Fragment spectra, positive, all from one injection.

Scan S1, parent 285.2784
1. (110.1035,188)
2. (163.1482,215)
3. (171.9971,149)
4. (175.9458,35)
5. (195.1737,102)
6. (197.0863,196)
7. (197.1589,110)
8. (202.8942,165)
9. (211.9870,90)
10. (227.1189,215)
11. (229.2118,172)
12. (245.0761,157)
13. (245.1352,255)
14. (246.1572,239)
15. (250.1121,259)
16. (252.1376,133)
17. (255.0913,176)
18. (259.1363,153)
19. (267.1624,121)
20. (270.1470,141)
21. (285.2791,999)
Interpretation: Tentative composition C18H37O2+. A better scan would help confirm this. Much of the strong signal is not assigned to this ion. Elutes at 6.2 min.

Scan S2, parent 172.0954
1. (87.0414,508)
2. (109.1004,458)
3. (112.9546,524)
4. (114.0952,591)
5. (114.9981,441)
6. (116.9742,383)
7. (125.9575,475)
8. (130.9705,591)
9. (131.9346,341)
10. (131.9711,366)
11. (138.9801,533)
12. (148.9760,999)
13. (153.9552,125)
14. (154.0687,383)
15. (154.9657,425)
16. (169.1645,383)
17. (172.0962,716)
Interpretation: Tentative composition C8H14NO3+. A better scan would help confirm this. Much of the strong signal is not assigned to this ion. Elutes at 6.1 min.

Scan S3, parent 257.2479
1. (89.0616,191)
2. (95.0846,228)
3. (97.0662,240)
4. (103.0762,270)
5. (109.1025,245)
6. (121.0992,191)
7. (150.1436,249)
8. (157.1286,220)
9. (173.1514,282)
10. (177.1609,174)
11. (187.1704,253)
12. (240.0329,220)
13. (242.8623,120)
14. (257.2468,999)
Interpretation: Tentative composition C16H33O2+. Elutes at 6.1 min.

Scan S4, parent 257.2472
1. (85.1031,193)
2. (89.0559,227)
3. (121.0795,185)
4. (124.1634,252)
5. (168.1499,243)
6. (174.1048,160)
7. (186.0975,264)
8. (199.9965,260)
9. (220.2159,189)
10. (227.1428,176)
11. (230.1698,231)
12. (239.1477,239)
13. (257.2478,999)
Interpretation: Tentative composition C16H33O2+. A better scan would help confirm this. Much of the strong signal is not assigned to this ion. Elutes at 6.0 min.

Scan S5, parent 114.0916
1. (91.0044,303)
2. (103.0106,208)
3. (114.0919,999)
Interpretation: Tentative composition C6H12NO+. A better scan would help confirm this. Elutes at 6.0 min.

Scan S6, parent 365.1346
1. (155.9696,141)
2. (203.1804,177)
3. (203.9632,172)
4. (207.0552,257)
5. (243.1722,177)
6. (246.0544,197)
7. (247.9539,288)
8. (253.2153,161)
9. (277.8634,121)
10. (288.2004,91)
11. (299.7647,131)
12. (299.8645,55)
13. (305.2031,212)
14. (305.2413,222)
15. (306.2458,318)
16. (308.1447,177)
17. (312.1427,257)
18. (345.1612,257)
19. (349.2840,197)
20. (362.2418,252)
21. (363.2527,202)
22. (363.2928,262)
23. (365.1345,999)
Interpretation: Tentative composition C20H22NaO5+. This ion alone may not settle the call. Much of the strong signal is not assigned to this ion. Elutes at 6.2 min.

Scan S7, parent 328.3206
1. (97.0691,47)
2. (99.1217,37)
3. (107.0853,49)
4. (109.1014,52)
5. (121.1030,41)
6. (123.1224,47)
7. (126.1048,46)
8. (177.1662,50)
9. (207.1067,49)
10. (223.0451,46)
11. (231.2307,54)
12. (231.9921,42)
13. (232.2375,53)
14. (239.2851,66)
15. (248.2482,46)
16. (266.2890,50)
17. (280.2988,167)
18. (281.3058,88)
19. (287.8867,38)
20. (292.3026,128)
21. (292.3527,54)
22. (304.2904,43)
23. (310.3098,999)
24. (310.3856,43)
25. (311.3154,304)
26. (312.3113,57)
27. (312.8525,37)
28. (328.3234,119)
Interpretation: Losses from the precursor: H2O to 310.3098. C20H42NO2+; most likely C20H41NO2 as [M+H]+. No structure assigned. Estimated probability 0.82. Elutes at 6.1 min.

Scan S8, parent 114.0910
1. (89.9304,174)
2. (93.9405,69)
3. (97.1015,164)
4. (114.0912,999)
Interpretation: Tentative composition C6H12NO+. Elutes at 6.1 min.

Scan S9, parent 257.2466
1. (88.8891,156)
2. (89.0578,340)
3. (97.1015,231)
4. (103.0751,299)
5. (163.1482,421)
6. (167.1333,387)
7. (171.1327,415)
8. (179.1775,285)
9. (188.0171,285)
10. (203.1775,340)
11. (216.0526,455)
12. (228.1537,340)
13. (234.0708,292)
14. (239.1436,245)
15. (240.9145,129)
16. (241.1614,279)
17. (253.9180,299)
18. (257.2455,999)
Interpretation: Tentative composition C16H33O2+. A better scan would help confirm this. Much of the strong signal is not assigned to this ion. Elutes at 6.0 min.

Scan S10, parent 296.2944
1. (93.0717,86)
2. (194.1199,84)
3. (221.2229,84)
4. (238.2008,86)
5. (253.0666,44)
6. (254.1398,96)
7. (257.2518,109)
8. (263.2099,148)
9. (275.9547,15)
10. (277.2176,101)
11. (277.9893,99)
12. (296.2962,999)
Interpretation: Tentative composition C19H38NO+. A better scan would help confirm this. Elutes at 6.0 min.

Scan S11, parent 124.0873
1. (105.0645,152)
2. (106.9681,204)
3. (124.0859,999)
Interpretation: The ion is C6H10N3+. A better scan would help confirm this. Elutes at 6.1 min.

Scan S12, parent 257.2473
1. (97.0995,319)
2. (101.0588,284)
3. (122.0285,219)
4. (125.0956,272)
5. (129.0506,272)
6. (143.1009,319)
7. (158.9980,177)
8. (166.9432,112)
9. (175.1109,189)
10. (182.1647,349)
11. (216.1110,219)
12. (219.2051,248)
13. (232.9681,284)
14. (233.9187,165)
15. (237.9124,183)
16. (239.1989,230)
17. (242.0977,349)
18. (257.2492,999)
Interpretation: Tentative composition C16H33O2+. A better scan would help confirm this. Elutes at 6.1 min.

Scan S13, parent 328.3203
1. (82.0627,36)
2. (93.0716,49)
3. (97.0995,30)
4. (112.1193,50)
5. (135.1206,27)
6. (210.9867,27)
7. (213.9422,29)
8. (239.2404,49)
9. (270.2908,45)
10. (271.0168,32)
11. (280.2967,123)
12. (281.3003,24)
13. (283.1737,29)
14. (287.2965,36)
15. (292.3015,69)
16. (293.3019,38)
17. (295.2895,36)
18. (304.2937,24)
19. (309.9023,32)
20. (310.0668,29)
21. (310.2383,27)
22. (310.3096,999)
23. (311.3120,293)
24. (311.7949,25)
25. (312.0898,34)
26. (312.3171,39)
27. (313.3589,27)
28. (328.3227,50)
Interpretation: Losses from the precursor: H2O to 310.3096. C20H42NO2+; most likely C20H41NO2 as [M+H]+. No structure assigned. Estimated probability 0.76. Elutes at 6.2 min.

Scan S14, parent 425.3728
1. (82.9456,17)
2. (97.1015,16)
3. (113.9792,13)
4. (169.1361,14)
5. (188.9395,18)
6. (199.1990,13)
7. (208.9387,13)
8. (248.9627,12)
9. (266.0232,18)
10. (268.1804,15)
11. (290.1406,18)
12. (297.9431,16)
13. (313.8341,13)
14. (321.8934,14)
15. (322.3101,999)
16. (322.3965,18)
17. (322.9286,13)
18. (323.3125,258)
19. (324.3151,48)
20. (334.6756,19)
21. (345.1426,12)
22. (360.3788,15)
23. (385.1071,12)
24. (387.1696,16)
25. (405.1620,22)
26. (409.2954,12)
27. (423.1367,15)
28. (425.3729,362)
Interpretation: C25H49N2O3+; most likely C25H48N2O3 as [M+H]+. No structure assigned. A better scan would help confirm this. Estimated probability 0.76. Elutes at 6.2 min.
Possible structures (probability): 0.14 CCCCCCCCC=CCCCCCCCC(=O)NCCC[N+](C)(C)CC(=O)[O-] as [M+H]+; 0.06 CCCCCCCCC=CCCCCCCCC(=O)NCCC[N+](C)(C)CC(=O)O as [M]+; 0.80 something else

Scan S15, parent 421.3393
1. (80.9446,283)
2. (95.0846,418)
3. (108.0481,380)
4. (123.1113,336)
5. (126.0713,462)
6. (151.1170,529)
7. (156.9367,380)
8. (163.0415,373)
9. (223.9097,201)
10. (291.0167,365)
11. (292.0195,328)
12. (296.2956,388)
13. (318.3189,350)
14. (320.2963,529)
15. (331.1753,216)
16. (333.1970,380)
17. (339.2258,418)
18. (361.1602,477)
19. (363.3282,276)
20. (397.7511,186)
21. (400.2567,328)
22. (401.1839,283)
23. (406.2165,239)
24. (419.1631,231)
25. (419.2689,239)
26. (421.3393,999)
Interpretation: Tentative composition C23H46N2NaO3+. A better scan would help confirm this. Much of the strong signal is not assigned to this ion. Elutes at 6.0 min.

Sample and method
Sample origin: Homo sapiens
Mass spectrometer: maXis
Method: C18 positive ESI, maXis Q-TOF
Clinical group: healthy
Treatment: personal products before study
Time: week 0
Material: skin swab, Foot
Title: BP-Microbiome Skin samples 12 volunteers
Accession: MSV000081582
